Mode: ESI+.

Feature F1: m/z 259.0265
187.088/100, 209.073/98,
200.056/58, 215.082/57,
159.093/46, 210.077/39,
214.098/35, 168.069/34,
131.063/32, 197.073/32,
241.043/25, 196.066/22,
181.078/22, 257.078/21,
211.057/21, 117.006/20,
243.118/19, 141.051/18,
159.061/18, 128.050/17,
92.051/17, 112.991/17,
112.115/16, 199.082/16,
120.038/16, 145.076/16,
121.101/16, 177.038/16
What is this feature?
Small ions: 128.050 C9H6N+. tR 210 s.

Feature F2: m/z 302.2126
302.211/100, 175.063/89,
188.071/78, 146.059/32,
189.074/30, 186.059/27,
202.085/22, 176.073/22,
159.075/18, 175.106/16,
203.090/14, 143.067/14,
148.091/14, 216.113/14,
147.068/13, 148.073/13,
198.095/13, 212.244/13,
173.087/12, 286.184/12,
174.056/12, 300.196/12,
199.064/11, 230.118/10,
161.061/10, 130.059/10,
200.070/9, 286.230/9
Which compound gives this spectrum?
Composition C19H28NO2+; not identified further. tR 695 s.

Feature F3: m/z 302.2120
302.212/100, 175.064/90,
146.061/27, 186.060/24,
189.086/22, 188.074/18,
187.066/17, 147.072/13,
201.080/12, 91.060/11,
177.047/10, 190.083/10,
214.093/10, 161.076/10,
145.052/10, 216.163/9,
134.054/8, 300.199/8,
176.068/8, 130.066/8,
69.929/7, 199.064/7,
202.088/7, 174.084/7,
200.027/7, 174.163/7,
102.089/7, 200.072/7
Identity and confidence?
C19H28NO2+; most likely C19H27NO2 as [M+H]+. No structure assigned. tR 657 s.

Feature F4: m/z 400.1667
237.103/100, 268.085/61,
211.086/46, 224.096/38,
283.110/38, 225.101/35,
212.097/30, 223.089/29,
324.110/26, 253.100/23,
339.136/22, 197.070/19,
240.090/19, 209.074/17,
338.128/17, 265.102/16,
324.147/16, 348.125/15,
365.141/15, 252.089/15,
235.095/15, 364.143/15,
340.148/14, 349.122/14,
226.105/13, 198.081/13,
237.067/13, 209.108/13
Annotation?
Precursor loses 2 H2O to 364.143, C2H4O2 to 340.148. tR 229 s.

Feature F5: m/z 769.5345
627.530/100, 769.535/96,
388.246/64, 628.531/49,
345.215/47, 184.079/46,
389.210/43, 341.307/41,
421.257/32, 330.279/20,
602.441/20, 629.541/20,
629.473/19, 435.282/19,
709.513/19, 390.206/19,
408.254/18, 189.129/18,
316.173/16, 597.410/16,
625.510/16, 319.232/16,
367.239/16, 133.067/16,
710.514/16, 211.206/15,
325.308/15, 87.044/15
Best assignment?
Precursor loses C2H4O2 to 709.513. Small ions: 87.044 C4H7O2+. tR 625 s.

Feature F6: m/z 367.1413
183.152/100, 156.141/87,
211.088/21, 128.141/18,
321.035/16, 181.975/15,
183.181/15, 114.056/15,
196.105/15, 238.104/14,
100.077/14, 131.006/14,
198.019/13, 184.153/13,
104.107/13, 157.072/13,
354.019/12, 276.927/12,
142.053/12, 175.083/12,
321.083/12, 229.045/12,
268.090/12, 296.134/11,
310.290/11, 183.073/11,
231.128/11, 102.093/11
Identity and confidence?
Small ions: 114.056 C5H8NO2+, 104.107 C5H14NO+, 100.077 C5H10NO+. tR 239 s.

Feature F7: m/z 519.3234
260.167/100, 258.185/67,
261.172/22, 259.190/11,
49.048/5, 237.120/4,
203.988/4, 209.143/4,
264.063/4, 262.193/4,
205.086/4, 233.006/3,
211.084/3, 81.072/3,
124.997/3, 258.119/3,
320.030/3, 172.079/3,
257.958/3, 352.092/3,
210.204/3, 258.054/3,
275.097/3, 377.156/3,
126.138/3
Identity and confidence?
Tentative composition C32H43N2O4+. Another ion of the same compound would help confirm this. tR 351 s.

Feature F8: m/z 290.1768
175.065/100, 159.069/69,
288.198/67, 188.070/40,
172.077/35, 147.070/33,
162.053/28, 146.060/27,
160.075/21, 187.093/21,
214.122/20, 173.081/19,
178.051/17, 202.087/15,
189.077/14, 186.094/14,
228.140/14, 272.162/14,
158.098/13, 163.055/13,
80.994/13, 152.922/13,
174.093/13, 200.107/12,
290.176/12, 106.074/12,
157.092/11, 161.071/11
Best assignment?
No confident match or formula. tR 372 s.

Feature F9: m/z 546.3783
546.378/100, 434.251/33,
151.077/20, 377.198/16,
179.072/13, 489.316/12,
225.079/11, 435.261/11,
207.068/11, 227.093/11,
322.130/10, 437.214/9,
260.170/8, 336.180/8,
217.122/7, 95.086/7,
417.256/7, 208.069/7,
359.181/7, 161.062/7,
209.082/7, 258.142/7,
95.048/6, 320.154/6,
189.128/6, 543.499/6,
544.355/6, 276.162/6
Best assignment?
Small ions: 95.086 C7H11+. tR 536 s.

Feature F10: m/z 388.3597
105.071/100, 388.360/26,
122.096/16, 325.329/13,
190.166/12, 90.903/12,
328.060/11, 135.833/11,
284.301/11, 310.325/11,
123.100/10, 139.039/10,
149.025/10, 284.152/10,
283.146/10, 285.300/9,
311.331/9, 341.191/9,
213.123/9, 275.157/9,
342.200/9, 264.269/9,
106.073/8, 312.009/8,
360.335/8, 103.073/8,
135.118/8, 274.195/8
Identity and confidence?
Tentative composition C26H46NO+. tR 604 s.
Peak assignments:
388.360: C26H46NO+ precursor
311.331: C21H43O+ (loss of C5H3N)
264.269: C18H34N+
135.118: C10H15+
122.096: C8H12N+
105.071: C8H9+

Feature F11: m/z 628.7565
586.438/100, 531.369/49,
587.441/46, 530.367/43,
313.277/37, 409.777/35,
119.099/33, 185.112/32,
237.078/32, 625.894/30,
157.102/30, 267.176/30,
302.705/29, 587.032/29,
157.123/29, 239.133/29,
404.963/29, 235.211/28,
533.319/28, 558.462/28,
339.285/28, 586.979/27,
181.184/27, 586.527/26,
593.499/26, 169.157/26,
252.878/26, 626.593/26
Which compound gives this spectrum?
Small ions: 157.123 C9H17O2+, 157.102 C12H13+. tR 708 s.

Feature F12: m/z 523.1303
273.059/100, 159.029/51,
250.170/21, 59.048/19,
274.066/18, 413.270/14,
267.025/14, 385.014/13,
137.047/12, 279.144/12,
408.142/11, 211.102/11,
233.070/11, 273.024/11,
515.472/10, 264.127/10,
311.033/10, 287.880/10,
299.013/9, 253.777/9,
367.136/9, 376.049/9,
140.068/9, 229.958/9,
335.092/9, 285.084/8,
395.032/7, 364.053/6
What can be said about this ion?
Small ions: 59.048 C3H7O+. Ranked ion formulas (unconfirmed): C21H23N4O12+ (83% of fragment height). tR 62 s.

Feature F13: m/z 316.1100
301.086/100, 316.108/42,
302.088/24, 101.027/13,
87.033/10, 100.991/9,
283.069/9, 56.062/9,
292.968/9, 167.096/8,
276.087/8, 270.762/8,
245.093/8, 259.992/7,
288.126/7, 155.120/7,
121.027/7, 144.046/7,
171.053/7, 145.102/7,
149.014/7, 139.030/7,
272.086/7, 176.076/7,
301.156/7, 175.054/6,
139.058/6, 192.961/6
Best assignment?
Small ions: 145.102 C11H13+. tR 254 s.

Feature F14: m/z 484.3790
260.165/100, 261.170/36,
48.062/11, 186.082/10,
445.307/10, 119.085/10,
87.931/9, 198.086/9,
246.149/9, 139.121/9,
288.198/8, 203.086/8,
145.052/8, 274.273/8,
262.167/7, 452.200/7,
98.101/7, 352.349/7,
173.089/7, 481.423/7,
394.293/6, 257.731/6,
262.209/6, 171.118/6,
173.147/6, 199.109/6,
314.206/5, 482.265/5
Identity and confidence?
Tentative composition C31H50NO3+. tR 656 s.
Peak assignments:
288.198: C18H26NO2+
274.273: C16H36NO2+
260.165: C16H22NO2+
246.149: C15H20NO2+
203.086: C16H11+
171.118: C13H15+
119.085: C9H11+

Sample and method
Organism listed for the study: Homo sapiens
Mass spectrometer: maXis
Preparation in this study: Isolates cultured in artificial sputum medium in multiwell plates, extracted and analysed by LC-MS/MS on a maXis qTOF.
Material: culture
Medium: artificial sputum medium
Study: CF Strains ASM Media
Tags: Cystic Fibrosis, isolates, pathogen
Repository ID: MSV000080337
